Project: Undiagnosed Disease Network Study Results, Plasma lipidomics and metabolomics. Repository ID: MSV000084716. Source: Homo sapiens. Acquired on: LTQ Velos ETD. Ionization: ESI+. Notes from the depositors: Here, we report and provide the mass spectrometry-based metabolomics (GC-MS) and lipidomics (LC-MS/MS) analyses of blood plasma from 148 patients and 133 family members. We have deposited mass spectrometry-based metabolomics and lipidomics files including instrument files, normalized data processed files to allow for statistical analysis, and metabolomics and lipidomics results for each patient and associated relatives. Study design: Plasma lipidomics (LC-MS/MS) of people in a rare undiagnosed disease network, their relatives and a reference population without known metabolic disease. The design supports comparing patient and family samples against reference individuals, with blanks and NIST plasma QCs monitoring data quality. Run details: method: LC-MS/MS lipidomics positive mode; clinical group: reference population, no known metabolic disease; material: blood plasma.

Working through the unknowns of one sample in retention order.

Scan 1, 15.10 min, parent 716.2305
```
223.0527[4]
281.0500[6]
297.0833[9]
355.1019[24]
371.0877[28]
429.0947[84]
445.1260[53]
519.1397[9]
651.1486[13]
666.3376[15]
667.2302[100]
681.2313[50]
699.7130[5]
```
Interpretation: Reads as siloxane background ion. This scan alone may not settle the call.

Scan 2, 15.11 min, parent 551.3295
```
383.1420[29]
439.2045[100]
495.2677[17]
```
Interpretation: [M+H]+ of C34H47O4P; best candidate, uncertain: bis(2,4-ditert-butylphenyl) phenyl phosphate, CC(C)(C)c1ccc(OP(=O)(Oc2ccccc2)Oc2ccc(C(C)(C)C)cc2C(C)(C)C)c(C(C)(C)C)c1. Likely class: Organic phosphoric acids and derivatives.
Candidates for C34H47O4P [M+H]+, with the chance of each: bis(2,4-ditert-butylphenyl) phenyl phosphate, CC(C)(C)c1ccc(OP(=O)(Oc2ccccc2)Oc2ccc(C(C)(C)C)cc2C(C)(C)C)c(C(C)(C)C)c1: 0.55 | not listed: 0.45

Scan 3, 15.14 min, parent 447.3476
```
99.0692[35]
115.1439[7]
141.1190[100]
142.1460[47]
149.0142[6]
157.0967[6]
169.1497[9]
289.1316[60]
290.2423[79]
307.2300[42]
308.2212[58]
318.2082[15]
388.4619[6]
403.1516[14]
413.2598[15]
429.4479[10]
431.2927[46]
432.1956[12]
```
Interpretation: Ion formula probably C28H47O4+. This scan alone may not settle the call. Much of the strong signal is not assigned to this ion.

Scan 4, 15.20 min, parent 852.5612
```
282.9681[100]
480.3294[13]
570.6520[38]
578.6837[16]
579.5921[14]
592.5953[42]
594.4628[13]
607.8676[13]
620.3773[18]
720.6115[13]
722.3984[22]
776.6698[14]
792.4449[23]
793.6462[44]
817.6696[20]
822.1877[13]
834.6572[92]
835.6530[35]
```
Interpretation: Ion formula probably C43H83NO13P+. Another ion of the same compound would help confirm this.

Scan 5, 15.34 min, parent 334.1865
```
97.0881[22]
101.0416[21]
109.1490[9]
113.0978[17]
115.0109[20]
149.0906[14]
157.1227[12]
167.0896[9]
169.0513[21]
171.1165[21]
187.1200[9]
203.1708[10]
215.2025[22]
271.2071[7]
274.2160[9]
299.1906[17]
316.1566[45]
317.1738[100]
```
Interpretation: Low-mass fragments fit 157.1227 C9H17O2+.

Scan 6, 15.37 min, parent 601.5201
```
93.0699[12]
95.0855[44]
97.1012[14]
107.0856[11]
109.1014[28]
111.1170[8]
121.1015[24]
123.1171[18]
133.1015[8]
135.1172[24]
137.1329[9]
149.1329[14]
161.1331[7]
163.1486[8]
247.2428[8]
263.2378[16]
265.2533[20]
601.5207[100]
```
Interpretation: Likely formula C39H70O5 ([M+H-H2O]+, ion C39H69O4+).

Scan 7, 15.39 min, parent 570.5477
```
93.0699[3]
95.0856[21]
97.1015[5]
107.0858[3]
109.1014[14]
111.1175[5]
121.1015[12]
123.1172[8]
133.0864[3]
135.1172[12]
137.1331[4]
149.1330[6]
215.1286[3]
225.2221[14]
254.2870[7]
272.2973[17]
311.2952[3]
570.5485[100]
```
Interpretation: Low-mass fragments fit 135.1172 C10H15+, 109.1014 C8H13+, 95.0856 C7H11+.

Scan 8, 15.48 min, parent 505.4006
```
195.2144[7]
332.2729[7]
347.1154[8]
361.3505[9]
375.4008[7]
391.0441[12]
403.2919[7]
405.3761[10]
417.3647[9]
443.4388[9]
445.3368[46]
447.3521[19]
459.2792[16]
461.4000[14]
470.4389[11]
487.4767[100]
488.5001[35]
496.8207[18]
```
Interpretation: Ion formula probably C30H53N2O4+. This scan alone may not settle the call. Much of the strong signal is not assigned to this ion.

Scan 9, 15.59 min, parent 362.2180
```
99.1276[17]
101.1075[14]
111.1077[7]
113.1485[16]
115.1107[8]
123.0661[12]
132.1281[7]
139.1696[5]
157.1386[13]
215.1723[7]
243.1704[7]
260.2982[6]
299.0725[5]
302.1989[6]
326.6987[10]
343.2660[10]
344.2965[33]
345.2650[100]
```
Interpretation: The ion is C17H32NO7+. This scan alone may not settle the call. Much of the strong signal is not assigned to this ion.

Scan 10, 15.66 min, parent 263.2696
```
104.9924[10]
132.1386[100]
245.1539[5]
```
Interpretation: Ion formula probably C14H35N2O2+.

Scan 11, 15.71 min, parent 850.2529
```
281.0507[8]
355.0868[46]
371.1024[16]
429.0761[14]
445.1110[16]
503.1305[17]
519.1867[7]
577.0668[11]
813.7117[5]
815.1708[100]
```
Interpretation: Reads as siloxane background ion. This scan alone may not settle the call.

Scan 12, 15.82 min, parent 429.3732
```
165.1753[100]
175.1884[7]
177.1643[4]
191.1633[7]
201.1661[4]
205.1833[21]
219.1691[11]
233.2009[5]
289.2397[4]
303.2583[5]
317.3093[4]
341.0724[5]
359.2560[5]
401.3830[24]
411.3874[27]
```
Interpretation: The ion is C29H49O2+. This scan alone may not settle the call. Much of the strong signal is not assigned to this ion.

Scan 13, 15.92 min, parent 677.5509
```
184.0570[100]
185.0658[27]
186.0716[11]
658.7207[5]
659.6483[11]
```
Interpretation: Ion formula probably C37H76N2O6P+. The selected precursor is its M+2 isotope peak.

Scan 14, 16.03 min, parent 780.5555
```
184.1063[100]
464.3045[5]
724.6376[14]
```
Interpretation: Ion formula probably C44H79NO8P+. Much of the strong signal is not assigned to this ion.

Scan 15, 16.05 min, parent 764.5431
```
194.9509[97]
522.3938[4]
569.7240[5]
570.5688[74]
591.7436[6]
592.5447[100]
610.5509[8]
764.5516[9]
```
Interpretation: Ion formula probably C40H79NO10P+. This scan alone may not settle the call.

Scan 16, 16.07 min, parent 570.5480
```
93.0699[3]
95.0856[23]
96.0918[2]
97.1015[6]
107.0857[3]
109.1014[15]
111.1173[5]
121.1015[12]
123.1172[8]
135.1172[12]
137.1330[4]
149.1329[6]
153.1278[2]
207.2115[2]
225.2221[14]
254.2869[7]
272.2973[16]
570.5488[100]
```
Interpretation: Low-mass fragments fit 121.1015 C9H13+, 109.1014 C8H13+, 95.0856 C7H11+.

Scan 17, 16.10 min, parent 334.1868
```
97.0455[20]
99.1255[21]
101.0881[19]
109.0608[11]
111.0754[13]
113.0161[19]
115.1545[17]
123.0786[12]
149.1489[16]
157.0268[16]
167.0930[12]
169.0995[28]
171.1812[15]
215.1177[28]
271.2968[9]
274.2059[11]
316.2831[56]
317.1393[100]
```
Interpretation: Low-mass fragments fit 167.0930 C7H11N4O+.

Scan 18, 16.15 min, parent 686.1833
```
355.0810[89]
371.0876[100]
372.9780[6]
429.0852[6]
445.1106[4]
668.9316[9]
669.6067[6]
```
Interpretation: Reads as siloxane background ion. This scan alone may not settle the call.

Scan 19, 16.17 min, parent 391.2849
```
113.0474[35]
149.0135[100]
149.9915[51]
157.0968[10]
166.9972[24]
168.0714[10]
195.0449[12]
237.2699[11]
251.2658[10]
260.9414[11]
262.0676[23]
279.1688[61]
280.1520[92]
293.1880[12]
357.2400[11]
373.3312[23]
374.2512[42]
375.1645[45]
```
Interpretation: The ion is C24H39O4+. This scan alone may not settle the call. Much of the strong signal is not assigned to this ion.

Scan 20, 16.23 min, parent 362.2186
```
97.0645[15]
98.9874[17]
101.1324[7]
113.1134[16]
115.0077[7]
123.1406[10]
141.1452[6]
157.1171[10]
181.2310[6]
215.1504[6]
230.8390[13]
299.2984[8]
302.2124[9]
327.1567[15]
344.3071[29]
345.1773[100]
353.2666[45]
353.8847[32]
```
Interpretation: Ion formula probably C17H32NO7+. This scan alone may not settle the call.

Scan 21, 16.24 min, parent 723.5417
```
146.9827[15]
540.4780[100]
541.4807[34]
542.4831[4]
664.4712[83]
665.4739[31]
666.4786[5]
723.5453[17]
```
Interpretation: Tentatively the lipid SM 34:2;O2 (C39H77N2O6P, [M+Na]+).

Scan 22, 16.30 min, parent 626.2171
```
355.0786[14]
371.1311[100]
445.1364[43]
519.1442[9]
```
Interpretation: Reads as siloxane background ion. This scan alone may not settle the call.

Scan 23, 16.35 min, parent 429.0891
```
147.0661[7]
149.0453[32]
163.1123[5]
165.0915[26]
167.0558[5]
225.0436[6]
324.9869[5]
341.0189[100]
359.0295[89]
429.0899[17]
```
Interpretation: Reads as siloxane background ion.

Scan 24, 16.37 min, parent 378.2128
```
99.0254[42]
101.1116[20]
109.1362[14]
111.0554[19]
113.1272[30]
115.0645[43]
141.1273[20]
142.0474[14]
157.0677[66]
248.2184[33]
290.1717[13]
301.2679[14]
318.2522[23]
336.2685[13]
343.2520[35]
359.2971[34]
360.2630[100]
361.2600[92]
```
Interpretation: Ion formula probably C17H32NO8+. This scan alone may not settle the call. Much of the strong signal is not assigned to this ion.

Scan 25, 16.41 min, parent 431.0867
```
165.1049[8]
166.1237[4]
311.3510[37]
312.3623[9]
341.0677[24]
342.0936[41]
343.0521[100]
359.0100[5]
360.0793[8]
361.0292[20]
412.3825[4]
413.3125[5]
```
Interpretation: Reads as inorganic or metal-containing ion. This scan alone may not settle the call.
